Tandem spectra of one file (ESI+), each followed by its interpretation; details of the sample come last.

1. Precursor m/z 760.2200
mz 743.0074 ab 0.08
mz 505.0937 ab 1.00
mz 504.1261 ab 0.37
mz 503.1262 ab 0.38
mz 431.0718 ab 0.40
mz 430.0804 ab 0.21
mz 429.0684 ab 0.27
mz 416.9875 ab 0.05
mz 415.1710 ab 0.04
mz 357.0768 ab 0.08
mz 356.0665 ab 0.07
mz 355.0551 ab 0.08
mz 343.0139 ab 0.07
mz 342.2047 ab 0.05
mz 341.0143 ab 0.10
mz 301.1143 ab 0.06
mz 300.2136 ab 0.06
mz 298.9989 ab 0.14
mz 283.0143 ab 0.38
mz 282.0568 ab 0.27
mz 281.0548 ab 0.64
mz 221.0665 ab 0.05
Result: Reads as siloxane background ion. A better scan would help confirm this. Estimated probability 0.93. Eluted at 1373 s.

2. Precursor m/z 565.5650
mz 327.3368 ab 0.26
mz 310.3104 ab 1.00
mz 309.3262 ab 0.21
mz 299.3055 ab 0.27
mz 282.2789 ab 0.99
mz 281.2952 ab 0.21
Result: Likely N-[2-(hexadecanoylamino)ethyl]octadecanamide, CCCCCCCCCCCCCCCCCC(=O)NCCNC(=O)CCCCCCCCCCCCCCC or a close isomer (C36H72N2O2, [M+H]+). Likely class: Fatty Acyls. Estimated probability 0.73. Eluted at 1373 s.
Chance of each structure for C36H72N2O2 [M+H]+: N-[2-(hexadecanoylamino)ethyl]octadecanamide, CCCCCCCCCCCCCCCCCC(=O)NCCNC(=O)CCCCCCCCCCCCCCC 0.73; other 0.27
Peak formulas, by exact mass: m/z 281.2952 C18H37N2+; m/z 282.2789 C18H36NO+; m/z 299.3055 C18H39N2O+; m/z 309.3262 C20H41N2+; m/z 310.3104 C20H40NO+; m/z 327.3368 C20H43N2O+

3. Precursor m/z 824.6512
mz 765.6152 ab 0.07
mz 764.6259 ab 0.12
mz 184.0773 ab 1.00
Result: Ion formula probably C48H91NO7P+. Eluted at 1379 s.

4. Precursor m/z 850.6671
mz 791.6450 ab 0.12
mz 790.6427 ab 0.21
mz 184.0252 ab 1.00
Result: Ion formula probably C50H93NO7P+. A better scan would help confirm this. Eluted at 1385 s.

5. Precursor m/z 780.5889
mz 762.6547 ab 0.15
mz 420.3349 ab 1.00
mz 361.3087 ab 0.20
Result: Probably PE 40:3, C45H84NO8P, as [M+H-H2O]+. Estimated probability 0.72. Eluted at 1386 s.
Peak formulas, by exact mass: m/z 361.3087 C24H41O2+

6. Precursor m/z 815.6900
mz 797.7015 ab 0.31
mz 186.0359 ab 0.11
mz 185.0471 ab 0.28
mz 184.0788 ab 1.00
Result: Ion formula probably C47H94N2O6P+. What was isolated is the M+2 isotope of that ion. Eluted at 1397 s.

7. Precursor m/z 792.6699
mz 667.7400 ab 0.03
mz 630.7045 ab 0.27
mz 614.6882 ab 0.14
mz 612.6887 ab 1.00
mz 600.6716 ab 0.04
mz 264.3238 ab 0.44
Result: Ion formula probably C48H90NO7+. A better scan would help confirm this. Some main peaks are unassigned, so the spectrum may be mixed. Eluted at 1410 s.

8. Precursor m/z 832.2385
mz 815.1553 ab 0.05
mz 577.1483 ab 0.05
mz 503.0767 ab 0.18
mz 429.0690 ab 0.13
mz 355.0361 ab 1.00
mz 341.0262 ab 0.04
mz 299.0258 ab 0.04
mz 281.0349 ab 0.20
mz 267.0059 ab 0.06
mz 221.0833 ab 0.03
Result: Reads as siloxane background ion. A better scan would help confirm this. Estimated probability 0.93. Eluted at 1412 s.

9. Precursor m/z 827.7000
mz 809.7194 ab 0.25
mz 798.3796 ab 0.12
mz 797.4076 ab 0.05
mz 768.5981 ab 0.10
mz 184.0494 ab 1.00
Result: A weak lead: SM 43:2;O2, C48H95N2O6P, [M+H]+. A better scan would help confirm this. Estimated probability 0.68. Eluted at 1416 s.

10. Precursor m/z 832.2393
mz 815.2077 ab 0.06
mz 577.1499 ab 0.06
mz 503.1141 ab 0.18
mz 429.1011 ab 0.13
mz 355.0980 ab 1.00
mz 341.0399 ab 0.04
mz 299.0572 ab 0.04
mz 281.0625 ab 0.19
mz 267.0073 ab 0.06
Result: Reads as siloxane background ion. A better scan would help confirm this. Estimated probability 0.93. Eluted at 1420 s.

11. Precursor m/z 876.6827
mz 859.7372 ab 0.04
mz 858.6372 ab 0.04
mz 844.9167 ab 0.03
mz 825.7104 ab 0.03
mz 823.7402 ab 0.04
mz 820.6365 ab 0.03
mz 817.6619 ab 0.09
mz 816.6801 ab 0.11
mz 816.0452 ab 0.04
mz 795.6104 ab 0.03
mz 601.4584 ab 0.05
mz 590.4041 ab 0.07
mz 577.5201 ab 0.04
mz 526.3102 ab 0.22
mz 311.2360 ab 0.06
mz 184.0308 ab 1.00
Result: Probably PC O-44:6, C52H94NO7P, as [M+H]+. A better scan would help confirm this. Estimated probability 0.75. Eluted at 1432 s.
Peak formulas, by exact mass: m/z 311.2360 C22H31O+; m/z 601.4584 C34H66O6P+

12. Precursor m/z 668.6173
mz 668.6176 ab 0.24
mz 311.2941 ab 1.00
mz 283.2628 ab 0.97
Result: Ion formula probably C41H82NO5+. Eluted at 1432 s.
Peak formulas, by exact mass: m/z 283.2628 C18H35O2+; m/z 311.2941 C20H39O2+; m/z 668.6176 precursor

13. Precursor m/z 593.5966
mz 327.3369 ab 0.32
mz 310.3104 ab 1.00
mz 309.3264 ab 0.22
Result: Likely CCCCCCCCCCCCCCCCCC(=O)NCCNC(=O)CCCCCCCCCCCCCCCCC or a close isomer (C38H76N2O2, [M+H]+). Likely class: Fatty Acyls. Estimated probability 0.75. Eluted at 1439 s.
Chance of each structure for C38H76N2O2 [M+H]+: CCCCCCCCCCCCCCCCCC(=O)NCCNC(=O)CCCCCCCCCCCCCCCCC 0.75; other 0.25
Peak formulas, by exact mass: m/z 309.3264 C20H41N2+; m/z 310.3104 C20H40NO+; m/z 327.3369 C20H43N2O+

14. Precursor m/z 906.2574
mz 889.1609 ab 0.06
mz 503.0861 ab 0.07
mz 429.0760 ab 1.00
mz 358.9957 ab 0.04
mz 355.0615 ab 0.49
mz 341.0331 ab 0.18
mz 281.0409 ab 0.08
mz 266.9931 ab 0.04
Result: Reads as siloxane background ion. A better scan would help confirm this. Estimated probability 0.93. Eluted at 1449 s.

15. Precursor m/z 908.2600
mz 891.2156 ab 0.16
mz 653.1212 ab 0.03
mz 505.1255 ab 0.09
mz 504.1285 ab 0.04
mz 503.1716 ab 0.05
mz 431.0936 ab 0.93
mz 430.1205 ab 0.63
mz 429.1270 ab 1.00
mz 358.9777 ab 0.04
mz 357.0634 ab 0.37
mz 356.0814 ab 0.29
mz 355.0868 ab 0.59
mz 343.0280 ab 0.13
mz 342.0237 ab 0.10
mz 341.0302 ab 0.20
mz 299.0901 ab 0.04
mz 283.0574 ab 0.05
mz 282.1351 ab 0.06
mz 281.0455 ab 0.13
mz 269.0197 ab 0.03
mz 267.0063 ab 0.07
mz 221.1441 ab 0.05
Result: Reads as siloxane background ion. A better scan would help confirm this. Estimated probability 0.93. Eluted at 1449 s.

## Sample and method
Instrument: LTQ Velos ETD
Study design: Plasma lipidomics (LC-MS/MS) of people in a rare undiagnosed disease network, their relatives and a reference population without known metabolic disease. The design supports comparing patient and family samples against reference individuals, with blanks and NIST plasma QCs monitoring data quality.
Method: LC-MS/MS lipidomics positive mode
Run type: pooled QC
Data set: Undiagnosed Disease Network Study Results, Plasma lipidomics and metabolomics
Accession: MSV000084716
